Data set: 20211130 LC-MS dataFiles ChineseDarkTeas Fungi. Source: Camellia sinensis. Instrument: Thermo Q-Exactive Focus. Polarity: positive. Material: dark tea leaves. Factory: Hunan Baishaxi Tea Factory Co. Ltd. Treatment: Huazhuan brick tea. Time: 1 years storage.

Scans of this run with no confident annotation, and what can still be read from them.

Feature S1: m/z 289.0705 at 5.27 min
ion 55.9308: 5 / ion 65.0390: 5 (C5H5+) / ion 139.0390: 100 (C7H7O3+) / ion 243.0172: 11 / ion 261.0276: 8 / ion 289.0704: 12 (C15H13O6+ (precursor))
Assignment: Tentative composition C15H13O6+.

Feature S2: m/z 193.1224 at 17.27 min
ion 57.0703: 34 (C4H9+) / ion 81.3724: 4 / ion 137.0599: 15 (C8H9O2+) / ion 193.1225: 100 (C12H17O2+ (precursor))
Assignment: Ion C12H17O2+, likely [M+H]+ of C12H16O2; structure open. Likely class: Benzene and substituted derivatives.
Ranked candidates for C12H16O2 [M+H]+: 3-tert-butyl-4-methoxybenzaldehyde, COc1ccc(C=O)cc1C(C)(C)C: 0.10 | 5-tert-butyl-2-methoxybenzaldehyde, COc1ccc(C(C)(C)C)cc1C=O: 0.05 | something else: 0.85

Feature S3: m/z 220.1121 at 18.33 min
ion 64.0408: 5 / ion 92.0496: 11 (C6H6N+) / ion 115.0547: 6 (C9H7+) / ion 128.0624: 12 (C10H8+•) / ion 133.9348: 5 / ion 143.0732: 5 (C10H9N+•) / ion 164.0983: 6 / ion 220.1122: 100 (C16H14N+ (precursor))
Assignment: Tentatively N-phenyl-2H-naphthalen-1-imine, C1=Cc2ccccc2C(=Nc2ccccc2)C1 (C16H13N, [M+H]+). Likely class: Naphthalenes.
Ranked candidates for C16H13N [M+H]+: N-phenyl-2H-naphthalen-1-imine, C1=Cc2ccccc2C(=Nc2ccccc2)C1: 0.69 | N-phenyl-1H-naphthalen-2-imine, C1=Cc2ccccc2CC1=Nc1ccccc1: 0.06 | something else: 0.25
